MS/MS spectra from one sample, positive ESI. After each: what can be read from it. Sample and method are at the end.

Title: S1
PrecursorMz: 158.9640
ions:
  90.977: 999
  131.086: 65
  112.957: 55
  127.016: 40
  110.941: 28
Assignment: Reads as inorganic or metal-containing ion. Retention time: 1215 s.

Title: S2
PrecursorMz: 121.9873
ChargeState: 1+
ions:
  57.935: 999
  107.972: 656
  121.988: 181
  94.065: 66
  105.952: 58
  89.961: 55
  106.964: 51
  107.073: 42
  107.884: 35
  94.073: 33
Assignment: Reads as inorganic or metal-containing ion. Retention time: 1209 s.

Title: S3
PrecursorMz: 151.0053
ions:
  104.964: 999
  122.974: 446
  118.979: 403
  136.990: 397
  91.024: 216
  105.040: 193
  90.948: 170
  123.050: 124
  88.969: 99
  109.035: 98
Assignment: Reads as iron adduct ion (FeC3H11O3+). Retention time: 1203 s.

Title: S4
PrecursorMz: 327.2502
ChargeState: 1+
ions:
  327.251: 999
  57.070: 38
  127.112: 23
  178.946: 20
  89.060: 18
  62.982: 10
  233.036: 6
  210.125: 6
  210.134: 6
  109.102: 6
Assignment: Small ions: 127.112 C8H15O+, 109.102 C8H13+, 89.060 C4H9O2+, 57.070 C4H9+. Retention time: 1224 s.

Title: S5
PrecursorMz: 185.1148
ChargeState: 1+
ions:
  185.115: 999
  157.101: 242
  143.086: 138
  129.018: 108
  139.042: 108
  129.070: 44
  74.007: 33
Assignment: No annotation. Retention time: 1209 s.

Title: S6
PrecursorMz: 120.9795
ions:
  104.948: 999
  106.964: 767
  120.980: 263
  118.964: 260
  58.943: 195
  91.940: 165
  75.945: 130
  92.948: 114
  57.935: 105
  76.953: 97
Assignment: Reads as inorganic or metal-containing ion. Retention time: 1205 s.

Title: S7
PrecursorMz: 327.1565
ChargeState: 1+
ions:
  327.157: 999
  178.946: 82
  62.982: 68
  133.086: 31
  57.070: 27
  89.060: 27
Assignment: Best ion formula, uncertain: C18H24NaO4+. A better scan would help confirm this. Retention time: 1204 s.

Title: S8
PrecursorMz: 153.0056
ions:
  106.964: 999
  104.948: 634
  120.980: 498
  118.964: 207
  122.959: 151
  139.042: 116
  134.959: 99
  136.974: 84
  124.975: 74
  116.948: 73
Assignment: Reads as inorganic or metal-containing ion. Retention time: 1209 s.

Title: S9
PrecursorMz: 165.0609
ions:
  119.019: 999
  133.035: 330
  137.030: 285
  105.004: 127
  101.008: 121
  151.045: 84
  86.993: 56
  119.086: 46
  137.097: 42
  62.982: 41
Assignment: Reads as magnesium adduct ion (MgC4H13O5+). Retention time: 1223 s.

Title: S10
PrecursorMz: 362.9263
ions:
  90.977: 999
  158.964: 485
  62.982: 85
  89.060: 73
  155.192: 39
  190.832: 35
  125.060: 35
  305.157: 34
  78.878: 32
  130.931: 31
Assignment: Reads as salt cluster ion (C5H5O10Na6+). Retention time: 1222 s.

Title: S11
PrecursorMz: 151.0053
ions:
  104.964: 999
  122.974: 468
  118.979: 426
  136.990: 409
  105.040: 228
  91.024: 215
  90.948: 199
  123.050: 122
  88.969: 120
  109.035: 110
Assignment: Reads as iron adduct ion (FeC3H11O3+). Retention time: 1214 s.

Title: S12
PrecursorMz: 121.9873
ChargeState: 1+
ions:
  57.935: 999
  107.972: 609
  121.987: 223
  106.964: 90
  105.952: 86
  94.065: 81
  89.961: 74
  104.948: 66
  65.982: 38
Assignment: Reads as inorganic or metal-containing ion. Retention time: 1220 s.

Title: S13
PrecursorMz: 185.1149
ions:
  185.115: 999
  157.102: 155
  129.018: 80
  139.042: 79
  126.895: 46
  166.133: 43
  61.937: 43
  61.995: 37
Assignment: Unassigned. Retention time: 1220 s.

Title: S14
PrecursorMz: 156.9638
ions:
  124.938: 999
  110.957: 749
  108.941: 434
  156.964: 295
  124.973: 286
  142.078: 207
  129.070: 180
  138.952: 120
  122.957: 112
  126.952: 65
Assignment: Reads as inorganic or metal-containing ion. Retention time: 1204 s.

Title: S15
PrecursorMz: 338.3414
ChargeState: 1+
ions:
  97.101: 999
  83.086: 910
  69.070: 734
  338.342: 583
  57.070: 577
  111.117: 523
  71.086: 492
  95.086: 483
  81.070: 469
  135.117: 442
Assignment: Ion C22H44NO+, likely [M+H]+ of C22H43NO; structure open. Likely class: Fatty Acyls. Retention time: 1222 s.
Assigned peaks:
- 338.342 C22H44NO+ (precursor)
- 135.117 C10H15+
- 111.117 C8H15+
- 97.101 C7H13+
- 95.086 C7H11+
- 83.086 C6H11+
- 81.070 C6H9+
- 71.086 C5H11+
- 69.070 C5H9+
- 57.070 C4H9+

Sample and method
Instrument: Q Exactive HF
Run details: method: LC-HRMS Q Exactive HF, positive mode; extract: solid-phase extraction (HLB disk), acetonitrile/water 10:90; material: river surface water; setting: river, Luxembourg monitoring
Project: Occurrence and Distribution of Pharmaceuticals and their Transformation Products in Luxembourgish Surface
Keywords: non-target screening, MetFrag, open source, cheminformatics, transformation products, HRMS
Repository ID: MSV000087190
